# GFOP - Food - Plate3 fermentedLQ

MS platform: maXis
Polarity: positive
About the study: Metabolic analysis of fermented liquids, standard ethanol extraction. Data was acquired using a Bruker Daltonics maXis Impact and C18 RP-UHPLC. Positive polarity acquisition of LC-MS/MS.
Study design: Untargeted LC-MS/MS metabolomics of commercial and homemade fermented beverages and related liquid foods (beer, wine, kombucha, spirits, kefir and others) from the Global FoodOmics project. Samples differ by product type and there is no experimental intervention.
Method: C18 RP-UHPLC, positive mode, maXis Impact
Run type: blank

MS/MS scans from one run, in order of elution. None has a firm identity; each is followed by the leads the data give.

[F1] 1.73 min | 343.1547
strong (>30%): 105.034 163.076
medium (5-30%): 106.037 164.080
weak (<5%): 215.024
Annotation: Likely Di(propylene glycol) dibenzoate, CC(COCC(C)OC(=O)c1ccccc1)OC(=O)c1ccccc1 or a close isomer (C20H22O5, [M+H]+).
Chance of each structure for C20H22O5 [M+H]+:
  Di(propylene glycol) dibenzoate, CC(COCC(C)OC(=O)c1ccccc1)OC(=O)c1ccccc1, p=30%
  2-(2-benzoyloxypropoxy)propyl benzoate, CC(COC(=O)c1ccccc1)OCC(C)OC(=O)c1ccccc1, p=11%
  3-(3-benzoyloxypropoxy)propyl benzoate, O=C(OCCCOCCCOC(=O)c1ccccc1)c1ccccc1, p=10%
  2-(1-benzoyloxypropan-2-yloxy)propyl benzoate, CC(COC(=O)c1ccccc1)OC(C)COC(=O)c1ccccc1, p=9%
  not listed, p=40%
Peaks:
  163.076 C10H11O2+
  105.034 C7H5O+

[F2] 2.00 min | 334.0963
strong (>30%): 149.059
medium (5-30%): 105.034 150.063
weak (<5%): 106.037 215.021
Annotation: No formula scored well. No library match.

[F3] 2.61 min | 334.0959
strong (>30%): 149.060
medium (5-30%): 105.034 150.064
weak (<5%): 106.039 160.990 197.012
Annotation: Ranked ion formulas (unconfirmed): C15H17N3O4P+ (100% of fragment height). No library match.

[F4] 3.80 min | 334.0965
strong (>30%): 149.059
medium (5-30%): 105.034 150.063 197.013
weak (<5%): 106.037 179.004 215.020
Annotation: No formula scored well. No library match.

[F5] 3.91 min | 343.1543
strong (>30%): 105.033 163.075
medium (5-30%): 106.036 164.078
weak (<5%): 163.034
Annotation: Likely Di(propylene glycol) dibenzoate, CC(COCC(C)OC(=O)c1ccccc1)OC(=O)c1ccccc1 or a close isomer (C20H22O5, [M+H]+).
Chance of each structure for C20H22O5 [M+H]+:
  Di(propylene glycol) dibenzoate, CC(COCC(C)OC(=O)c1ccccc1)OC(=O)c1ccccc1, p=31%
  2-(2-benzoyloxypropoxy)propyl benzoate, CC(COC(=O)c1ccccc1)OCC(C)OC(=O)c1ccccc1, p=11%
  3-(3-benzoyloxypropoxy)propyl benzoate, O=C(OCCCOCCCOC(=O)c1ccccc1)c1ccccc1, p=10%
  2-(1-benzoyloxypropan-2-yloxy)propyl benzoate, CC(COC(=O)c1ccccc1)OC(C)COC(=O)c1ccccc1, p=9%
  not listed, p=39%
Peaks:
  163.075 C10H11O2+
  105.033 C7H5O+

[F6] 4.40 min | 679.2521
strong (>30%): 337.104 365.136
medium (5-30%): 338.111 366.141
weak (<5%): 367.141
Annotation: Ranked ion formulas (unconfirmed): C40H39O10+ (96% of fragment height). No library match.

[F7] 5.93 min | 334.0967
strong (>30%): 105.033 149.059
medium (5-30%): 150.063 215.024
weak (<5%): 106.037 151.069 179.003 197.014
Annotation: No formula scored well. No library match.

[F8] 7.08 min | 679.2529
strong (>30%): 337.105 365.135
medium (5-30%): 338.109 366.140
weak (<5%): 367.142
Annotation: Ranked ion formulas (unconfirmed): C40H39O10+ (92% of fragment height). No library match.

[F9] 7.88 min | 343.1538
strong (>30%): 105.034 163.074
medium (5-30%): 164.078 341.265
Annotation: [M+H]+ of C20H22O5; best candidate, uncertain: Di(propylene glycol) dibenzoate, CC(COCC(C)OC(=O)c1ccccc1)OC(=O)c1ccccc1.
Chance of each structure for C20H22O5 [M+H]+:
  Di(propylene glycol) dibenzoate, CC(COCC(C)OC(=O)c1ccccc1)OC(=O)c1ccccc1, p=52%
  3-(3-benzoyloxypropoxy)propyl benzoate, O=C(OCCCOCCCOC(=O)c1ccccc1)c1ccccc1, p=22%
  2-(2-benzoyloxypropoxy)propyl benzoate, CC(COC(=O)c1ccccc1)OCC(C)OC(=O)c1ccccc1, p=13%
  3-(2-benzoyloxypropoxy)propyl benzoate, CC(COCCCOC(=O)c1ccccc1)OC(=O)c1ccccc1, p=8%
  not listed, p=5%
Peaks:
  163.074 C10H11O2+
  105.034 C7H5O+

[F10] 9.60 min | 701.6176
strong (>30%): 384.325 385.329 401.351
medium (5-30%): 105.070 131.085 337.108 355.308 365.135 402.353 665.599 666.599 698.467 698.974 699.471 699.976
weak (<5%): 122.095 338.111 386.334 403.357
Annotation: Ion formula probably C44H81N2O4+.
Chance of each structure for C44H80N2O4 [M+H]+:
  CCCCCCC(O)CCCCCCCCCCC(=O)NCc1cccc(CNC(=O)CCCCCCCCCCC(O)CCCCCC)c1, p=28%
  CCCCCCC(O)CCCCCCCCCCC(=O)NCc1ccc(CNC(=O)CCCCCCCCCCC(O)CCCCCC)cc1, p=17%
  CCCCCCCC(O)CCCCCCCCCC(=O)NCc1cccc(CNC(=O)CCCCCCCCCC(O)CCCCCCC)c1, p=3%
  not listed, p=52%
Peaks:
  665.599 C44H77N2O2+ (loss of 2 H2O)
  401.351 C26H45N2O+
  384.325 C26H42NO+
  131.085 C10H11+
  122.095 C8H12N+
  105.070 C8H9+

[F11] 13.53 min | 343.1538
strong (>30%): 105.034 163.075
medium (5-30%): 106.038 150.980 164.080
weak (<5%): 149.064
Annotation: Likely Di(propylene glycol) dibenzoate, CC(COCC(C)OC(=O)c1ccccc1)OC(=O)c1ccccc1 or a close isomer (C20H22O5, [M+H]+).
Chance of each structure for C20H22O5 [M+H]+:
  Di(propylene glycol) dibenzoate, CC(COCC(C)OC(=O)c1ccccc1)OC(=O)c1ccccc1, p=30%
  2-(2-benzoyloxypropoxy)propyl benzoate, CC(COC(=O)c1ccccc1)OCC(C)OC(=O)c1ccccc1, p=11%
  3-(3-benzoyloxypropoxy)propyl benzoate, O=C(OCCCOCCCOC(=O)c1ccccc1)c1ccccc1, p=10%
  2-(1-benzoyloxypropan-2-yloxy)propyl benzoate, CC(COC(=O)c1ccccc1)OC(C)COC(=O)c1ccccc1, p=9%
  not listed, p=40%
Peaks:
  163.075 C10H11O2+
  105.034 C7H5O+

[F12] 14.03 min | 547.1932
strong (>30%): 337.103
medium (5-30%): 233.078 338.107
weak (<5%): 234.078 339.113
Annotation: Ranked ion formulas (unconfirmed): C26H31N2O11+ (100% of fragment height). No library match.
